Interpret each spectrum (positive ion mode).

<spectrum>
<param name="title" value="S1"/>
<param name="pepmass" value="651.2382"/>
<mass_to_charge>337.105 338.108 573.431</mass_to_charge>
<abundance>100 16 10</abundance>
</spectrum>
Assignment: Ranked ion formulas (unconfirmed): C30H39N2O14+ 0.08. Observed at 409 s.

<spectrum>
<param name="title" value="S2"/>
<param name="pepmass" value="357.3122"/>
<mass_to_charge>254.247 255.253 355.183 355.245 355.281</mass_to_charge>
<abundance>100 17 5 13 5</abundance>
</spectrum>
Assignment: Ranked ion formulas (unconfirmed): C20H41N2O3+ 0.20. Observed at 227 s.

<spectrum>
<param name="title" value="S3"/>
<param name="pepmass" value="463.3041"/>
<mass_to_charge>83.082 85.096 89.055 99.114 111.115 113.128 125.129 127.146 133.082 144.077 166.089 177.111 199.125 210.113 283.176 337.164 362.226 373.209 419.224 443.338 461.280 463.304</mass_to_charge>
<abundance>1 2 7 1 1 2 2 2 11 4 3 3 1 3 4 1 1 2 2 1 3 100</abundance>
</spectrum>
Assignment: Tentative composition C27H43O6+. Observed at 288 s.

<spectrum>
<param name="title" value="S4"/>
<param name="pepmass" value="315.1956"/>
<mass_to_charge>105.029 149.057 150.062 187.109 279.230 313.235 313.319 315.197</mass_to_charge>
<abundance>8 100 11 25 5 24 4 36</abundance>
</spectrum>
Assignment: Tentative composition C18H28NaO3+. Another ion of the same compound would help confirm this. Observed at 258 s.
Annotated peaks: 149.057 C7H10NaO2+; 105.029 C5H6NaO+

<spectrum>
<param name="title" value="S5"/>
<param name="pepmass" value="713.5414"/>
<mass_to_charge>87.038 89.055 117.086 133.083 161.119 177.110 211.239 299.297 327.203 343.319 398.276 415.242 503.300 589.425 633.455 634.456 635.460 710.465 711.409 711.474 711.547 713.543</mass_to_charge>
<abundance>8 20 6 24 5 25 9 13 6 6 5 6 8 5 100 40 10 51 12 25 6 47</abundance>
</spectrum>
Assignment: Tentative composition C37H77O12+. Class: Organooxygen compounds. Observed at 326 s.
Annotated peaks: 713.543 C37H77O12+ precursor; 633.455 C34H65O10+ loss of C3H12O2; 503.300 C22H47O12+; 343.319 C21H43O3+; 327.203 C14H31O8+; 211.239 C15H31+; 177.110 C8H17O4+
Candidates for C37H76O12 [M+H]+, with the chance of each: CCCCCCCCCCCCCCCOCCOCCOCCOCCOCCOCCOCCOCCOCCOCCOCCO (0.31); CCCCCCCCOCCOCCOCCOCCOCCOCCOCCOCCOCCOCCOCCOCCCCCCC (0.04); not listed (0.65)

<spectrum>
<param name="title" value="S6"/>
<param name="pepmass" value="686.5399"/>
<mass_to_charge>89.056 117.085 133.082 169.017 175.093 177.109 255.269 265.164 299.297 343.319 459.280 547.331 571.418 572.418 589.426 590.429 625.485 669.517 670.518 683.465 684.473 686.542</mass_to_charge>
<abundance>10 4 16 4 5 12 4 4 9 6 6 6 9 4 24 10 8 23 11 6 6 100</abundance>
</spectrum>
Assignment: Tentative composition C35H76NO11+. Another ion of the same compound would help confirm this. Observed at 326 s.

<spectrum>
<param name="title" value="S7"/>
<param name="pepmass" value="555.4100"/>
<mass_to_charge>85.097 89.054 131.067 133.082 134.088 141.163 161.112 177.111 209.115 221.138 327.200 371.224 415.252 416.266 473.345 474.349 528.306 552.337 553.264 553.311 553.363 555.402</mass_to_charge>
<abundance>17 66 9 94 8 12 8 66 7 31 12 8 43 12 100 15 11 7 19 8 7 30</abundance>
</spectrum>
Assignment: Tentative composition C28H59O10+. Observed at 267 s.
Annotated peaks: 555.402 C28H59O10+ precursor; 473.345 C26H49O7+ loss of C2H10O3; 415.252 C18H39O10+; 371.224 C16H35O9+; 327.200 C14H31O8+; 221.138 C10H21O5+; 209.115 C12H17O3+; 177.111 C8H17O4+; 141.163 C10H21+
Candidates for C28H58O10 [M+H]+, with the chance of each: CCCCCCCCCCOCCOCCOCCOCCOCCOCCOCCOCCOCCO (0.31); CCCCCCC(CCC)OCCOCCOCCOCCOCCOCCOCCOCCOCCO (0.04); not listed (0.65)

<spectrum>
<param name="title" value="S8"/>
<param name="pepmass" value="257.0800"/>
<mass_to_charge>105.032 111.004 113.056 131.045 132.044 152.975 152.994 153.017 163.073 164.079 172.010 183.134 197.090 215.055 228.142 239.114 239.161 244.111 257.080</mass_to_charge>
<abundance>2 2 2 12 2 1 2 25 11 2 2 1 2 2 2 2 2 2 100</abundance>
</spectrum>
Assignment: Ranked ion formulas (unconfirmed): C9H14N4O3P+ 0.09. Observed at 224 s.

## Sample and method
Source: Homo sapiens
Instrument: maXis
Run details: material: skin; clinical group: healthy
Project: DrugMetabolism
MassIVE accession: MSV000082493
